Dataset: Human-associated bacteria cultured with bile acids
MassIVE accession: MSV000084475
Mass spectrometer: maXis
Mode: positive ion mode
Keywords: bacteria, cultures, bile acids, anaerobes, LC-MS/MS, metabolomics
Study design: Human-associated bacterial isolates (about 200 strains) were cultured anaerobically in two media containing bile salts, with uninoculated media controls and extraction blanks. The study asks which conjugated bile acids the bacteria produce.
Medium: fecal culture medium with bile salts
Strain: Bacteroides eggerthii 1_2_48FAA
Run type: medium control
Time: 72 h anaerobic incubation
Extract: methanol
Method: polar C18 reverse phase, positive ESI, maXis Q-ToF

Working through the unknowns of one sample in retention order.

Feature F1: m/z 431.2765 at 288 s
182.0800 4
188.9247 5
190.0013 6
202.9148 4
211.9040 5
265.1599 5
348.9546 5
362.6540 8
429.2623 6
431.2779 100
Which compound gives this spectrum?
Ion formula C24H40NaO5+; adduct and structure open. This scan alone may not settle the call.

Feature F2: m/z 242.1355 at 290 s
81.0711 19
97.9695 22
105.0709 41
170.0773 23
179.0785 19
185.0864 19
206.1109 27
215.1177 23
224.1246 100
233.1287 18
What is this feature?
Mass differences fit H2O to 224.1246.

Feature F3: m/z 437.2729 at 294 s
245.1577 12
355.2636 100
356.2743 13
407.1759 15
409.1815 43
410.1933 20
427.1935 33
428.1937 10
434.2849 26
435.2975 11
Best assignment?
Best ion formula, uncertain: C25H41O4S+. This scan alone may not settle the call. Much of the strong signal is not assigned to this ion.

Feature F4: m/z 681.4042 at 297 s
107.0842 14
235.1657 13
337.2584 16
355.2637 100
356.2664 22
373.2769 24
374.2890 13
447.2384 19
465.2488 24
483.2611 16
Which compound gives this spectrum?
Best ion formula, uncertain: C36H58NO11+. What was isolated is the M+1 isotope of that ion. Confidence 0.59.

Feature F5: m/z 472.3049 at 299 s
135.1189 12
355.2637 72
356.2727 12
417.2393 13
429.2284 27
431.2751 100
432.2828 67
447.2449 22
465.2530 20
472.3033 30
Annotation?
Tentatively glycodeoxycholic acid, CC(CCC(=O)NCC(=O)O)C1CCC2C3CCC4CC(O)CCC4(C)C3CC(O)C12C or a related isomer (C26H43NO5, [M+Na]+). This scan alone may not settle the call. Confidence 0.51.
Possible structures for C26H43NO5 [M+Na]+ (probability): glycodeoxycholic acid, CC(CCC(=O)NCC(=O)O)C1CCC2C3CCC4CC(O)CCC4(C)C3CC(O)C12C 0.23; CC(CCC(=O)O)C1CCC2C3CCC4CC(OC(=O)CN)CCC4(C)C3CC(O)C12C 0.05; something else 0.72
Peak formulas, by exact mass: 472.3033 precursor; 432.2828 C24H41NaO5+•; 431.2751 C24H40NaO5+ (C2H3N lost); 356.2727 C24H36O2+•; 355.2637 C24H35O2+ (C2H8NNaO3 lost)

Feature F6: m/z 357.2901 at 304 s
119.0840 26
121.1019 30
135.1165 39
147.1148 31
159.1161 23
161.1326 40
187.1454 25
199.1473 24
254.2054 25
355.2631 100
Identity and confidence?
Low-mass fragments fit 161.1326 C12H17+, 159.1161 C12H15+, 135.1165 C10H15+, 121.1019 C9H13+.

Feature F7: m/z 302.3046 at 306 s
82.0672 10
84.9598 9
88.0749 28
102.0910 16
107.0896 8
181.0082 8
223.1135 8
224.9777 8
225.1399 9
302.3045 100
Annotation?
Best ion formula, uncertain: C18H40NO2+.

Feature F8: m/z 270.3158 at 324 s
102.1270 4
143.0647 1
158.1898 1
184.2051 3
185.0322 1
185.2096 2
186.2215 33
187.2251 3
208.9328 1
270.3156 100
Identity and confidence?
Ion formula C18H40N+; adduct and structure open. This scan alone may not settle the call. Confidence 0.97.
Peak formulas, by exact mass: 270.3156 precursor; 186.2215 C12H28N+ (C6H12 lost); 184.2051 C12H26N+ (C6H14 lost); 102.1270 C6H16N+ (C12H24 lost)

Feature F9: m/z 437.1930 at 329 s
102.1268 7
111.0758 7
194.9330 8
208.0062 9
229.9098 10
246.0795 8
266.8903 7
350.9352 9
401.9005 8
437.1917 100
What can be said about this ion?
Best ion formula, uncertain: C24H30NaO6+. This scan alone may not settle the call.

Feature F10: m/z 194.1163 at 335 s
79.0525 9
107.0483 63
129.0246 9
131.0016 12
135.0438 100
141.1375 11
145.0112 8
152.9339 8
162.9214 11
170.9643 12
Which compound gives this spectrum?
Ion formula C11H16NO2+; adduct and structure open. This scan alone may not settle the call. Confidence 0.97.
Peak formulas, by exact mass: 135.0438 C8H7O2+ (C3H9N lost); 107.0483 C7H7O+ (C4H9NO lost)

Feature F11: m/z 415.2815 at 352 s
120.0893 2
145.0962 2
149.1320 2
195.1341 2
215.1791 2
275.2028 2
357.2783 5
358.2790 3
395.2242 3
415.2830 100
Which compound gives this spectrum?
Tentatively Deoxycholic acid, CC(CCC(=O)O)C1CCC2C3CCC4CC(O)CCC4(C)C3CC(O)C12C or a related isomer (C24H40O4, [M+Na]+).

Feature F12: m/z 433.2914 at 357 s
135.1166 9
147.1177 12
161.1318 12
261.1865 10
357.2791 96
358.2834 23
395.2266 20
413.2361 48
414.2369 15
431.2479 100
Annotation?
Ion formula C24H42NaO5+; adduct and structure open. This ion alone may not settle the call. Much of the strong signal is not assigned to this ion.

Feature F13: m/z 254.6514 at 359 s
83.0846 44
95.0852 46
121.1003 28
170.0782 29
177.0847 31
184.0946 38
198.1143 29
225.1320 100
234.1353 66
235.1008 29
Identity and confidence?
Not annotated.

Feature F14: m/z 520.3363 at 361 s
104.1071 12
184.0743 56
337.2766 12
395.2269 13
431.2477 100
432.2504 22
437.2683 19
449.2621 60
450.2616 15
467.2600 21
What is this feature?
Ion formula C26H51NO7P+; adduct and structure open. This scan alone may not settle the call.

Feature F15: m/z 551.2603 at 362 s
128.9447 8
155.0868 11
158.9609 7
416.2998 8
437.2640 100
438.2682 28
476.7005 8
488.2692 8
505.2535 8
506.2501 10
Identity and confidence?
Best ion formula, uncertain: C30H40NaO8+. This scan alone may not settle the call. Confidence 0.79.
Peak formulas, by exact mass: 505.2535 C29H38NaO6+ (CH2O2 lost); 437.2640 C26H38NaO4+ (C4H2O4 lost)

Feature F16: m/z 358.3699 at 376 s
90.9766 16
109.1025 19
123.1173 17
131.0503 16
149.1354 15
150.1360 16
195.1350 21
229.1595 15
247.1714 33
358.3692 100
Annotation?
Best ion formula, uncertain: C22H48NO2+. This scan alone may not settle the call.

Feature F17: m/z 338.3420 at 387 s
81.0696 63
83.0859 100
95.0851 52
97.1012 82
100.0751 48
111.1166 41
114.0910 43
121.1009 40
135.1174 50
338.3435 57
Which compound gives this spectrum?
Ion C22H44NO+, likely [M+H]+ of C22H43NO; structure open. Likely class: Fatty Acyls. Confidence 0.96.
Peak formulas, by exact mass: 338.3435 precursor; 135.1174 C10H15+; 121.1009 C9H13+; 114.0910 C6H12NO+; 111.1166 C8H15+; 100.0751 C5H10NO+; 97.1012 C7H13+; 95.0851 C7H11+; 83.0859 C6H11+; 81.0696 C6H9+

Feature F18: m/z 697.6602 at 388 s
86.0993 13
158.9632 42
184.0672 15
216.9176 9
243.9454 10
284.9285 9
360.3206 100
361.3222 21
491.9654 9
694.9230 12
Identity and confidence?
Ion formula C44H86N2NaO2+; adduct and structure open. This scan alone may not settle the call.

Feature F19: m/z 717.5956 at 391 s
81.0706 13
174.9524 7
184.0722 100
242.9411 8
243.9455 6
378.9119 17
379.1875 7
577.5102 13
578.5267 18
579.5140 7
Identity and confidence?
A weak lead: SM 35:1;O2, C40H81N2O6P, [M+H]+. This scan alone may not settle the call. Confidence 0.66.
Peak formulas, by exact mass: 578.5267 C33H73NO4P+ (C7H9NO2 lost); 184.0722 C5H15NO4P+; 81.0706 C6H9+

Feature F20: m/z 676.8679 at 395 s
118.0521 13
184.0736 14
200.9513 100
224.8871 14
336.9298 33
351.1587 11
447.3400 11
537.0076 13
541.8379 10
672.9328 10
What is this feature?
Reads as inorganic or metal-containing ion. This scan alone may not settle the call. Confidence 0.69.

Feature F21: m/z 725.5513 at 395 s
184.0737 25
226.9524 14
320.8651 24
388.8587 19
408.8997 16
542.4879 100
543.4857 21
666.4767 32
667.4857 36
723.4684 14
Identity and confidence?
Mass differences fit C3H9N to 666.4767.

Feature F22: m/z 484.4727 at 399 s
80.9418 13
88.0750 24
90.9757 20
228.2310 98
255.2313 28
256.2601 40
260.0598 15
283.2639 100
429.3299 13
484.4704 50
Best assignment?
Best ion formula, uncertain: C30H62NO3+. Confidence 0.87.
Peak formulas, by exact mass: 484.4704 precursor; 283.2639 C18H35O2+; 255.2313 C16H31O2+; 228.2310 C14H30NO+; 88.0750 C4H10NO+

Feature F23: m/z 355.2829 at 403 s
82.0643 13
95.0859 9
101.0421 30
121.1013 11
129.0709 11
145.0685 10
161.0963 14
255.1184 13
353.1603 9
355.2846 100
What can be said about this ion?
Best ion formula, uncertain: C21H39O4+. This scan alone may not settle the call.

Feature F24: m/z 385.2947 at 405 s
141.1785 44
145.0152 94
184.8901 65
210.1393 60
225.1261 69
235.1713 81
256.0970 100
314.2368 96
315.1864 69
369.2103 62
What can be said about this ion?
Reads as siloxane background ion. This scan alone may not settle the call. Confidence 0.76.

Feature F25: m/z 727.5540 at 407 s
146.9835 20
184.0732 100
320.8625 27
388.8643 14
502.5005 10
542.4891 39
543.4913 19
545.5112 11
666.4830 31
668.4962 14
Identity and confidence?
Not annotated.

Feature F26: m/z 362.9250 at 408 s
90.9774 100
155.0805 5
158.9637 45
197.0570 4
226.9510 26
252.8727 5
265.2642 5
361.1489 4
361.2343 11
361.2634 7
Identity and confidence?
Reads as inorganic or metal-containing ion. Confidence 0.80.

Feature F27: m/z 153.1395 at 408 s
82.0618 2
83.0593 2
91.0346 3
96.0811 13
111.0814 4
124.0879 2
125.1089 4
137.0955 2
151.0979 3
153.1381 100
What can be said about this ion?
Ion formula C9H17N2+; adduct and structure open. This scan alone may not settle the call.

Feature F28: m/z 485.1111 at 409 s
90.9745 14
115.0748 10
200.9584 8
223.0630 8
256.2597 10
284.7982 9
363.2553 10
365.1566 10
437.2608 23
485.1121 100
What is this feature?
Best ion formula, uncertain: C23H21F3N2NaO3S+. This ion alone may not settle the call.

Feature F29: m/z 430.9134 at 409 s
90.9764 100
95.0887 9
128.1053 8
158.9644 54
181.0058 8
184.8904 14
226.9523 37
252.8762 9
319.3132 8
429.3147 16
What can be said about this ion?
Reads as inorganic or metal-containing ion. Confidence 0.80.

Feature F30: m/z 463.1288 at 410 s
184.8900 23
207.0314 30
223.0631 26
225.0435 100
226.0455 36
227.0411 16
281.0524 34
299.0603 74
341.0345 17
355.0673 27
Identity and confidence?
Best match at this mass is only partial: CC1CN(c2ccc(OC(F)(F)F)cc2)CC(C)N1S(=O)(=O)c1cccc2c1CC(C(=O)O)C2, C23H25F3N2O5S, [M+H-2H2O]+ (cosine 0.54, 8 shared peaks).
